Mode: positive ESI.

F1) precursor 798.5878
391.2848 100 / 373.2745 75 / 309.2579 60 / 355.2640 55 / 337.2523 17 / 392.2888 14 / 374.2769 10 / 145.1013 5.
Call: Likely 12-Ketolithocholic acid, CC(CCC(=O)O)C1CCC2C3CCC4CC(O)CCC4(C)C3CC(=O)C12C or a close isomer (C24H38O4, [2M+NH4]+). Another ion of the same compound would help confirm this. It comes off at 5.4 min.
Fragment ions: 145.1013 C11H13+; 309.2579 C23H33+; 337.2523 C24H33O+; 355.2640 C24H35O2+; 373.2745 C24H37O3+; 391.2848 C24H39O4+

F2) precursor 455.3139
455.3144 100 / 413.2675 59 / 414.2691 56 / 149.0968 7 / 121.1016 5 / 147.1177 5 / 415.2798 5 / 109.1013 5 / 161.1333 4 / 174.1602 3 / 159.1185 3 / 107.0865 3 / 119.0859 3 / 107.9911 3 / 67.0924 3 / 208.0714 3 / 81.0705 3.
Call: Best ion formula, uncertain: C27H44NaO4+. A better scan would help confirm this. It comes off at 5.5 min.
Structure candidates for C27H44O4 [M+Na]+, most likely first: Calcitetrol, C=C1C(=CC=C2CCCC3(C)C2CCC3C(C)CCC(O)C(C)(C)O)CC(O)CC1O 21%; other 79%
Fragment ions: 81.0705 C6H9+; 107.0865 C8H11+; 109.1013 C8H13+; 119.0859 C9H11+; 121.1016 C9H13+; 147.1177 C11H15+; 149.0968 C10H13O+; 161.1333 C12H17+; 413.2675 C24H38NaO4+ (loss of C3H6); 455.3144 C27H44NaO4+ precursor

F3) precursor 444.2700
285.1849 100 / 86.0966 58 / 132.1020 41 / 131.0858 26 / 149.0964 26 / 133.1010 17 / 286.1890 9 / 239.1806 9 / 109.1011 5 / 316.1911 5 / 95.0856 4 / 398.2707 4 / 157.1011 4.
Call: Ranked ion formulas (unconfirmed): C21H38N3O7+ (score 0.55, explains 92%). The first would be C21H37N3O7 as [M+H]+. Under C21H38N3O7+: fragments: 316.1911 C19H26NO3+, 285.1849 C19H25O2+, 239.1806 C18H23+, 157.1011 C12H13+, 149.0964 C10H13O+, 133.1010 C10H13+, 132.1020 C6H14NO2+, 131.0858 C10H11+, 109.1011 C8H13+, 95.0856 C7H11+, 86.0966 C5H12N+. It comes off at 5.4 min.

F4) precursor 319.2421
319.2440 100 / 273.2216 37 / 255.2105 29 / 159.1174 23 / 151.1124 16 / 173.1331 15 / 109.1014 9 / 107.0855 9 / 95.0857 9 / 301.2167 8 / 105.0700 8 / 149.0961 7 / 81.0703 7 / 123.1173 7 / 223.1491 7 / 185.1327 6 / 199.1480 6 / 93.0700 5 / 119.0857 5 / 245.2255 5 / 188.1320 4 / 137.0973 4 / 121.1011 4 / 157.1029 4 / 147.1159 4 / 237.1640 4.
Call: Best ion formula, uncertain: C24H31+. A better scan would help confirm this. It comes off at 5.3 min.
Fragment ions: 81.0703 C6H9+; 93.0700 C7H9+; 95.0857 C7H11+; 105.0700 C8H9+; 107.0855 C8H11+; 109.1014 C8H13+; 119.0857 C9H11+; 121.1011 C9H13+ (loss of C15H18); 123.1173 C9H15+ (loss of C15H16); 159.1174 C12H15+ (loss of C12H16); 173.1331 C13H17+ (loss of C11H14); 185.1327 C14H17+ (loss of C10H14); 199.1480 C15H19+ (loss of C9H12); 223.1491 C17H19+ (loss of C7H12); 237.1640 C18H21+ (loss of C6H10); 255.2105 C19H27+ (loss of C5H4); 319.2440 C24H31+ precursor

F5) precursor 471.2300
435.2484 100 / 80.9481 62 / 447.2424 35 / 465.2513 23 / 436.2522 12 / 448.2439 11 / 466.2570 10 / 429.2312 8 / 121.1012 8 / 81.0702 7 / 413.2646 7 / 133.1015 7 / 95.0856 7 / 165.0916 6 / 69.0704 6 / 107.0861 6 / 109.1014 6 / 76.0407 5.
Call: Low-mass fragments fit 165.0916 C10H13O2+, 133.1015 C10H13+, 121.1012 C9H13+, 109.1014 C8H13+, 107.0861 C8H11+, 95.0856 C7H11+, 81.0702 C6H9+, 69.0704 C5H9+. It comes off at 5.4 min.

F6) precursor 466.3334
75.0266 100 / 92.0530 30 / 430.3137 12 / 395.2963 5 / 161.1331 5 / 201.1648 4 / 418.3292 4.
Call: [M+H]+ of C27H47NO3S; a weak lead is CSCCNC(=O)CCC(C)C1CCC2C3C(O)CC4CC(O)CCC4(C)C3CCC12C or something close to it. It comes off at 5.3 min.
Structure candidates for C27H47NO3S [M+H]+, most likely first: CSCCNC(=O)CCC(C)C1CCC2C3C(O)CC4CC(O)CCC4(C)C3CCC12C 19%; CSCCNC(=O)CCC(C)C1CCC2C3CCC4CC(O)CCC4(C)C3CC(O)C12C 8%; CSCCNC(=O)CCC(C)C1CCC2C3CC(O)C4CC(O)CCC4(C)C3CCC12C (in silico) 5%; other 68%
Fragment ions: 75.0266 C3H7S+; 92.0530 C3H10NS+; 161.1331 C12H17+; 201.1648 C15H21+; 430.3137 C27H44NOS+ (loss of 2 H2O)

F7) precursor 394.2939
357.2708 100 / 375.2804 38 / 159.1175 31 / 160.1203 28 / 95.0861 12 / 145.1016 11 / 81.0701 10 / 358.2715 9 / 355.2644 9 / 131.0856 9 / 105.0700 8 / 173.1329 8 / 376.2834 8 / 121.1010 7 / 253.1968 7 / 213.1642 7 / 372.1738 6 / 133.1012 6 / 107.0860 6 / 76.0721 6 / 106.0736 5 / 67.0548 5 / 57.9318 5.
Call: Low-mass fragments fit 173.1329 C13H17+, 159.1175 C12H15+, 145.1016 C11H13+, 133.1012 C10H13+, 131.0856 C10H11+, 121.1010 C9H13+, 107.0860 C8H11+, 105.0700 C8H9+, 95.0861 C7H11+, 81.0701 C6H9+, 67.0548 C5H7+. It comes off at 5.3 min.

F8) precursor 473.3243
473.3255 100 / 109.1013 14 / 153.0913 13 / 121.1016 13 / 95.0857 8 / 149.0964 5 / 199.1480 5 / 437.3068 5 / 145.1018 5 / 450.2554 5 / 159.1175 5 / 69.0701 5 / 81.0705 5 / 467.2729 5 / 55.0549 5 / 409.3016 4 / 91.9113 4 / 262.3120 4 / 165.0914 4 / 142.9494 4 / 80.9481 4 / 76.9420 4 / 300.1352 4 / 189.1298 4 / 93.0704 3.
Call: Best ion formula, uncertain: C29H45O5+. A better scan would help confirm this. It comes off at 5.2 min.
Fragment ions: 55.0549 C4H7+; 69.0701 C5H9+; 81.0705 C6H9+; 93.0704 C7H9+; 95.0857 C7H11+; 109.1013 C8H13+; 121.1016 C9H13+; 145.1018 C11H13+; 149.0964 C10H13O+; 153.0913 C9H13O2+; 159.1175 C12H15+; 165.0914 C10H13O2+; 199.1480 C15H19+; 300.1352 C18H20O4+•; 437.3068 C29H41O3+ (loss of 2 H2O); 473.3255 C29H45O5+ precursor

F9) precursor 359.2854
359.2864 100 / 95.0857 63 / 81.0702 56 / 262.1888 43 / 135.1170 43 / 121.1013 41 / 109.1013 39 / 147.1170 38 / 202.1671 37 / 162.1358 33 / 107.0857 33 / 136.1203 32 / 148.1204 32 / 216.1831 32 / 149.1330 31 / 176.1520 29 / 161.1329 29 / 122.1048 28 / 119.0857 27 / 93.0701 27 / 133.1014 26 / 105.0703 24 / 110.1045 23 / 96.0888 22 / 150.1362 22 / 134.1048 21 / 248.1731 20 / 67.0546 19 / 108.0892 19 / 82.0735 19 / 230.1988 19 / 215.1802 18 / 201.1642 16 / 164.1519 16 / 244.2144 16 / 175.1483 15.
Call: Low-mass fragments fit 149.1330 C11H17+, 147.1170 C11H15+, 135.1170 C10H15+, 133.1014 C10H13+, 121.1013 C9H13+, 119.0857 C9H11+, 109.1013 C8H13+, 107.0857 C8H11+, 105.0703 C8H9+, 95.0857 C7H11+, 93.0701 C7H9+, 81.0702 C6H9+, 67.0546 C5H7+. It comes off at 5.3 min.

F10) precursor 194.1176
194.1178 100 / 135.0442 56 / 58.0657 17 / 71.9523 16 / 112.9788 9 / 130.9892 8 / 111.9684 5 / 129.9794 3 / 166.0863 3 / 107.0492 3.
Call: Likely formula C11H16NO2 ([M]+, ion C11H16NO2+). It comes off at 5.3 min.
Structure candidates for C11H16NO2 [M]+, most likely first: (4-carboxyphenyl)methyl-trimethylazanium, C[N+](C)(C)Cc1ccc(C(=O)O)cc1 48%; (3-carboxyphenyl)methyl-trimethylazanium, C[N+](C)(C)Cc1cccc(C(=O)O)c1 3%; other 49%
Fragment ions: 58.0657 C3H8N+ (loss of C8H8O2); 107.0492 C7H7O+ (loss of C4H9NO); 135.0442 C8H7O2+ (loss of C3H9N); 166.0863 C9H12NO2+ (loss of C2H4); 194.1178 C11H16NO2+ precursor

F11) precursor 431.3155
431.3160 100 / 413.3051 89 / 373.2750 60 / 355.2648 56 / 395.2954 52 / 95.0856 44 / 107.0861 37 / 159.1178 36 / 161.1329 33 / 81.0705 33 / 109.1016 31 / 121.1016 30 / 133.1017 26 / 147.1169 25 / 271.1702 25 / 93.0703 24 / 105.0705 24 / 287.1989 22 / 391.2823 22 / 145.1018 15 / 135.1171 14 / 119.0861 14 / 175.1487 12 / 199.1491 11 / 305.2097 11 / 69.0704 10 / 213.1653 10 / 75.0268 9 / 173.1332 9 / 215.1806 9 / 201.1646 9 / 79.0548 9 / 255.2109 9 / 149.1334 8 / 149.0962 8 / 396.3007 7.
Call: [M+H-2H2O]+ of C27H46O6; a weak lead is CC(CCC(=O)OCCCO)C1CCC2C3C(O)C(O)C4CC(O)CCC4(C)C3CCC12C or something close to it. It comes off at 5.3 min.
Structure candidates for C27H46O6 [M+H-2H2O]+, most likely first: CC(CCC(=O)OCCCO)C1CCC2C3C(O)C(O)C4CC(O)CCC4(C)C3CCC12C 13%; other 87%
Fragment ions: 69.0704 C5H9+; 79.0548 C6H7+; 81.0705 C6H9+; 93.0703 C7H9+; 95.0856 C7H11+; 105.0705 C8H9+; 107.0861 C8H11+; 109.1016 C8H13+; 119.0861 C9H11+; 121.1016 C9H13+; 133.1017 C10H13+; 135.1171 C10H15+; 145.1018 C11H13+; 147.1169 C11H15+; 149.0962 C10H13O+; 149.1334 C11H17+; 159.1178 C12H15+; 161.1329 C12H17+; 173.1332 C13H17+; 175.1487 C13H19+; 199.1491 C15H19+; 201.1646 C15H21+; 215.1806 C16H23+; 255.2109 C19H27+ (loss of C8H16O4); 271.1702 C18H23O2+ (loss of C9H20O2); 355.2648 C24H35O2+ (loss of C3H8O2); 373.2750 C24H37O3+ (loss of C3H6O); 395.2954 C27H39O2+ (loss of 2 H2O); 413.3051 C27H41O3+ (loss of H2O); 431.3160 C27H43O4+ precursor

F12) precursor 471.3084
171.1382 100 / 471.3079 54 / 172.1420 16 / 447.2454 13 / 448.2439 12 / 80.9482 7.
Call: Likely formula C27H44O5 ([M+Na]+, ion C27H44NaO5+). A better scan would help confirm this. It comes off at 5.2 min.
Fragment ions: 171.1382 C10H19O2+; 471.3079 C27H44NaO5+ precursor

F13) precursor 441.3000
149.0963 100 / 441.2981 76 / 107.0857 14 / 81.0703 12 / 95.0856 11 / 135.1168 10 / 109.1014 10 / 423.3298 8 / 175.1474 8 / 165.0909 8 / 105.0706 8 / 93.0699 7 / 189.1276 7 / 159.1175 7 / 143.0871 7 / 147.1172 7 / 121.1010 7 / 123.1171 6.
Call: Composition C26H42NaO4+; not identified further. It comes off at 5.5 min.
Fragment ions: 81.0703 C6H9+; 93.0699 C7H9+; 95.0856 C7H11+; 105.0706 C8H9+; 107.0857 C8H11+; 109.1014 C8H13+; 121.1010 C9H13+; 123.1171 C9H15+; 135.1168 C10H15+; 147.1172 C11H15+; 149.0963 C10H13O+; 159.1175 C12H15+; 165.0909 C10H13O2+; 175.1474 C13H19+; 189.1276 C13H17O+; 441.2981 C26H42NaO4+ precursor

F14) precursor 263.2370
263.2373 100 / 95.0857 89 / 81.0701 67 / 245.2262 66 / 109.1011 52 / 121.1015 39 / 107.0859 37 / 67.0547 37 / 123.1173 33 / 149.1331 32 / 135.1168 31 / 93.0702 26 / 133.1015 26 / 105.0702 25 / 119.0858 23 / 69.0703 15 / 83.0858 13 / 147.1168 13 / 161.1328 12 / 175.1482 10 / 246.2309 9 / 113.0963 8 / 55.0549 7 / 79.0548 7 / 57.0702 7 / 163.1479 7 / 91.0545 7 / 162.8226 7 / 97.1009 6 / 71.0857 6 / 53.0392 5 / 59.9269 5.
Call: Composition C18H31O+; not identified further. It comes off at 5.4 min.
Fragment ions: 53.0392 C4H5+; 55.0549 C4H7+; 57.0702 C4H9+; 67.0547 C5H7+ (loss of C13H24O); 69.0703 C5H9+ (loss of C13H22O); 71.0857 C5H11+ (loss of C13H20O); 79.0548 C6H7+ (loss of C12H24O); 81.0701 C6H9+ (loss of C12H22O); 83.0858 C6H11+ (loss of C12H20O); 91.0545 C7H7+ (loss of C11H24O); 93.0702 C7H9+ (loss of C11H22O); 95.0857 C7H11+ (loss of C11H20O); 97.1009 C7H13+ (loss of C11H18O); 105.0702 C8H9+ (loss of C10H22O); 107.0859 C8H11+ (loss of C10H20O); 109.1011 C8H13+ (loss of C10H18O); 113.0963 C7H13O+ (loss of C11H18); 119.0858 C9H11+ (loss of C9H20O); 121.1015 C9H13+ (loss of C9H18O); 123.1173 C9H15+ (loss of C9H16O); 133.1015 C10H13+ (loss of C8H18O); 135.1168 C10H15+ (loss of C8H16O); 147.1168 C11H15+ (loss of C7H16O); 149.1331 C11H17+ (loss of C7H14O); 161.1328 C12H17+ (loss of C6H14O); 163.1479 C12H19+ (loss of C6H12O); 175.1482 C13H19+ (loss of C5H12O); 245.2262 C18H29+ (loss of H2O); 263.2373 C18H31O+ precursor

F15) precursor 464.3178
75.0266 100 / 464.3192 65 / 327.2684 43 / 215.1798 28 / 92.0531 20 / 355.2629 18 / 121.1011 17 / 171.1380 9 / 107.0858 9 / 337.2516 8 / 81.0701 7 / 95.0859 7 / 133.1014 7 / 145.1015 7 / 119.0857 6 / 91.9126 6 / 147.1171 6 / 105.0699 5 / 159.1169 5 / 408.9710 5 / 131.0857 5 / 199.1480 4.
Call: Best ion formula, uncertain: C27H46NO3S+. It comes off at 5.4 min.
Structure candidates for C27H45NO3S [M+H]+, most likely first: CSCCNC(=O)CCC(C)C1CCC2C3CCC4CC(O)CCC4(C)C3CC(=O)C12C (in silico) 12%; other 88%
Fragment ions: 75.0266 C3H7S+; 81.0701 C6H9+; 92.0531 C3H10NS+; 95.0859 C7H11+; 105.0699 C8H9+; 107.0858 C8H11+; 119.0857 C9H11+; 121.1011 C9H13+; 131.0857 C10H11+; 133.1014 C10H13+; 145.1015 C11H13+; 147.1171 C11H15+; 159.1169 C12H15+; 171.1380 C10H19O2+; 199.1480 C15H19+; 215.1798 C16H23+; 327.2684 C23H35O+ (loss of C4H11NO2S); 355.2629 C24H35O2+ (loss of C3H11NOS); 464.3192 C27H46NO3S+ precursor

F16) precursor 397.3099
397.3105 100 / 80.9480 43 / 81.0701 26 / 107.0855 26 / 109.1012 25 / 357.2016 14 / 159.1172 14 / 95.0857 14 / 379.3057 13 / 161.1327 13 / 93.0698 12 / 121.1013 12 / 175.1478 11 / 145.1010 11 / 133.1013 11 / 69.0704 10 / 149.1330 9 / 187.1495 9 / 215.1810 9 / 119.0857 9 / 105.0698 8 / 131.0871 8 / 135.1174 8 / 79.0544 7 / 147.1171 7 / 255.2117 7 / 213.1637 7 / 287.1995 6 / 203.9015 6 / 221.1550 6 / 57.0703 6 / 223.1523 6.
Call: Composition C27H41O2+; not identified further. It comes off at 5.3 min.
Fragment ions: 57.0703 C4H9+; 69.0704 C5H9+; 79.0544 C6H7+; 81.0701 C6H9+; 93.0698 C7H9+; 95.0857 C7H11+; 105.0698 C8H9+; 107.0855 C8H11+; 109.1012 C8H13+; 119.0857 C9H11+; 121.1013 C9H13+; 133.1013 C10H13+; 135.1174 C10H15+; 145.1010 C11H13+; 147.1171 C11H15+; 149.1330 C11H17+; 159.1172 C12H15+; 161.1327 C12H17+; 175.1478 C13H19+; 213.1637 C16H21+ (loss of C11H20O2); 255.2117 C19H27+ (loss of C8H14O2); 397.3105 C27H41O2+ precursor

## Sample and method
Organism or sample type: Rattus norvegicus
MS platform: Q Exactive
Preparation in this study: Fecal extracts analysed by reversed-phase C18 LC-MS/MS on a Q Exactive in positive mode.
Run details: treatment: control diet; material: feces; setting: normal light-dark cycle
Project: ONR Primary - Rat - fecal
